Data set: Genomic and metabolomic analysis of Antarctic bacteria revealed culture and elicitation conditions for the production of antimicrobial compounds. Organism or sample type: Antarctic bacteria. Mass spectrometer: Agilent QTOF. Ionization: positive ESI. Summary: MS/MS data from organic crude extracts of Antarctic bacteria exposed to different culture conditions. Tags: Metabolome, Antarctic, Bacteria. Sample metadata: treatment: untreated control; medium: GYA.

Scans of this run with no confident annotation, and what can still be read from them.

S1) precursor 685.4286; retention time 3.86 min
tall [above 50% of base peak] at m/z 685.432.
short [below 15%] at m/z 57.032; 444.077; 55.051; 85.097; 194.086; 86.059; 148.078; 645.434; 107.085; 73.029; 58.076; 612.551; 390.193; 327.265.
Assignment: Ion formula probably C42H63NaO4P+. Another ion of the same compound would help confirm this. Confidence 0.63.
Peaks: 685.432: C42H63NaO4P+ precursor | 107.085: C8H11+ | 57.032: C3H5O+

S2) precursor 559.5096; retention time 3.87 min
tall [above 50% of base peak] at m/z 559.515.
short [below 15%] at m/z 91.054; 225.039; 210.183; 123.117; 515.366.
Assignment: Likely formula C34H68N2O2 ([M+Na]+, ion C34H68N2NaO2+). Another ion of the same compound would help confirm this. Confidence 0.77.
Peaks: 559.515: C34H68N2NaO2+ precursor | 123.117: C9H15+ | 91.054: C7H7+

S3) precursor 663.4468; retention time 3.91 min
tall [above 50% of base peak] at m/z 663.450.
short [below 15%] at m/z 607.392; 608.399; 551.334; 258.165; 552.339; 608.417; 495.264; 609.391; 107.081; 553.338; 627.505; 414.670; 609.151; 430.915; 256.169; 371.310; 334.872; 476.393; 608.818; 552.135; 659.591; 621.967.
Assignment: Likely formula C42H63O4P ([M+H]+, ion C42H64O4P+). This scan alone may not settle the call. Confidence 0.74.
Ranked candidates for C42H63O4P [M+H]+: 0.17 Tris(2,4-di-tert-butylphenyl)phosphate, CC(C)(C)c1ccc(OP(=O)(Oc2ccc(C(C)(C)C)cc2C(C)(C)C)Oc2ccc(C(C)(C)C)cc2C(C)(C)C)c(C(C)(C)C)c1 | 0.03 tris(2,6-ditert-butylphenyl) phosphate, CC(C)(C)c1cccc(C(C)(C)C)c1OP(=O)(Oc1c(C(C)(C)C)cccc1C(C)(C)C)Oc1c(C(C)(C)C)cccc1C(C)(C)C | 0.80 something else
Peaks: 663.450: C42H64O4P+ precursor | 607.392: C38H56O4P+ (C4H8 lost) | 553.338: C34H50O4P+ | 495.264: C30H40O4P+

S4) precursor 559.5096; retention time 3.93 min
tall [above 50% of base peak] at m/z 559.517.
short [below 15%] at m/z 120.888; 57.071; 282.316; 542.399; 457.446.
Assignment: Likely formula C34H68N2O2 ([M+Na]+, ion C34H68N2NaO2+). Another ion of the same compound would help confirm this. Confidence 0.75.
Peaks: 559.517: C34H68N2NaO2+ precursor | 282.316: C19H40N+ | 57.071: C4H9+

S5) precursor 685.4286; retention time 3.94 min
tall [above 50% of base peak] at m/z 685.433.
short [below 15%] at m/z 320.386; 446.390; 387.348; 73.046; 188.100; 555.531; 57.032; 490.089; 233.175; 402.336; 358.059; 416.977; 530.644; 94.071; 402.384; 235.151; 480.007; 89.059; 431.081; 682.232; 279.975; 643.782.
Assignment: Ion formula probably C42H63NaO4P+. Another ion of the same compound would help confirm this.

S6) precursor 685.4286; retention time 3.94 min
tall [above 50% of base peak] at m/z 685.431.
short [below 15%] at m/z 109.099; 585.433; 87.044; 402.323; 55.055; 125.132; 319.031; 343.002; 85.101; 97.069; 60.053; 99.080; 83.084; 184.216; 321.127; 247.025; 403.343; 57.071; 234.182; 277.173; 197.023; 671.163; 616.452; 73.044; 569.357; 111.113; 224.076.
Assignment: Ion formula probably C42H63NaO4P+. Another ion of the same compound would help confirm this. Confidence 0.69.
Peaks: 685.431: C42H63NaO4P+ precursor | 125.132: C9H17+ | 99.080: C6H11O+ | 85.101: C6H13+ | 83.084: C6H11+ | 57.071: C4H9+ | 55.055: C4H7+

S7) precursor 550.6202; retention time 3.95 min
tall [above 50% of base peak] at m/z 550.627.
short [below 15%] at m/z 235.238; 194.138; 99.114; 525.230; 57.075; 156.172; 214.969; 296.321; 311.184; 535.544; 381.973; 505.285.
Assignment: Ion formula probably C38H80N+. This scan alone may not settle the call.

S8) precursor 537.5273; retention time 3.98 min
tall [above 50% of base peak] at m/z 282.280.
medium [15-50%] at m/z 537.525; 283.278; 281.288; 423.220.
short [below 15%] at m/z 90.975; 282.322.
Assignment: Likely formula C34H68N2O2 ([M+H]+, ion C34H69N2O2+). This scan alone may not settle the call. Confidence 0.80.
Ranked candidates for C34H68N2O2 [M+H]+: 0.36 N-[2-(hexadecanoylamino)ethyl]hexadecanamide, CCCCCCCCCCCCCCCC(=O)NCCNC(=O)CCCCCCCCCCCCCCC | 0.64 something else
Peaks: 282.280: C18H36NO+

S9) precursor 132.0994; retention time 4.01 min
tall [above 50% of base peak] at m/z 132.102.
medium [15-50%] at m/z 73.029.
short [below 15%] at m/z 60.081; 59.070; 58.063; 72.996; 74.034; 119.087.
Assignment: Likely formula C6H13NO2 ([M+H]+, ion C6H14NO2+). Confidence 0.77.
Peaks: 132.102: C6H14NO2+ precursor | 73.029: C3H5O2+ (C3H9N lost) | 60.081: C3H10N+ (C3H4O2 lost)

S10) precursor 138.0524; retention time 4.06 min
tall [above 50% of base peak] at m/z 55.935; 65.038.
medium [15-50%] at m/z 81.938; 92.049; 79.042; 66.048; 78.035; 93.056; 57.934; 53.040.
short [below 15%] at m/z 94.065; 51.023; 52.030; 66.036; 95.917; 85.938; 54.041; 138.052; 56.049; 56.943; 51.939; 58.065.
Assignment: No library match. No formula scored well. Fragments with one fitting formula: 53.040 C4H5+.

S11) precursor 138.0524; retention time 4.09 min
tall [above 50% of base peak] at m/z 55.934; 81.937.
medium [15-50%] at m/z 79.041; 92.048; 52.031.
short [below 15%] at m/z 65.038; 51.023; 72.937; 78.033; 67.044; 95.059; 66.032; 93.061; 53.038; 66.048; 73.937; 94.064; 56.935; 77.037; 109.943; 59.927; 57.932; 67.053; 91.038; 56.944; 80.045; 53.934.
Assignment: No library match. No formula scored well. Neutral losses: CH2O2 to 92.048.

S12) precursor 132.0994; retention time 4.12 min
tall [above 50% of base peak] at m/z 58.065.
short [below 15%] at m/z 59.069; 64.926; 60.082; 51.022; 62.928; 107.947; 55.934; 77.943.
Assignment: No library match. No formula scored well. Fragments with one fitting formula: 58.065 C3H8N+.

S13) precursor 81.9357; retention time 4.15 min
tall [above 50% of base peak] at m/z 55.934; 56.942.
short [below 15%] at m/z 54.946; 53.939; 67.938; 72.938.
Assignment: Reads as inorganic or metal-containing ion. Confidence 0.80.

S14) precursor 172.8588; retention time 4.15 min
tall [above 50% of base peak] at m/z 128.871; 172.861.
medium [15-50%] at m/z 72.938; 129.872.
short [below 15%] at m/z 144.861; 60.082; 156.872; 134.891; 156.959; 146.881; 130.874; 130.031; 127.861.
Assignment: Reads as inorganic or metal-containing ion. Confidence 0.80.

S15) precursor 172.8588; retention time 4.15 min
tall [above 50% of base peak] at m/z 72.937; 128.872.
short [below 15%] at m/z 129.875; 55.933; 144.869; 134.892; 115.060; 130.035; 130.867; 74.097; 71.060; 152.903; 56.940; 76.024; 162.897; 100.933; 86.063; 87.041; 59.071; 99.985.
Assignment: Reads as inorganic or metal-containing ion. Confidence 0.80.

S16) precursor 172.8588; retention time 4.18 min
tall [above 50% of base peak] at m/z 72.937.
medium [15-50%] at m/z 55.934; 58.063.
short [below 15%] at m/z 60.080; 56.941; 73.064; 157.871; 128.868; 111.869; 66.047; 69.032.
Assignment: Reads as inorganic or metal-containing ion. Confidence 0.80.

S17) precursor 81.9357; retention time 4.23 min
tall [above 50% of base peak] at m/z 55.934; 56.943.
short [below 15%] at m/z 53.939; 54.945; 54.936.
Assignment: Reads as inorganic or metal-containing ion. Confidence 0.80.

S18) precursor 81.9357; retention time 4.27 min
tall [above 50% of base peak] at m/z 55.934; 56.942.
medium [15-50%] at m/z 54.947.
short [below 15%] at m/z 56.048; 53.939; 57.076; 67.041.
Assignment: Reads as inorganic or metal-containing ion. Confidence 0.80.

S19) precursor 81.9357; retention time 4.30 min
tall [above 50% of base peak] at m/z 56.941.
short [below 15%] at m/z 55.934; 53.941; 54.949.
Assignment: Reads as inorganic or metal-containing ion. Confidence 0.80.
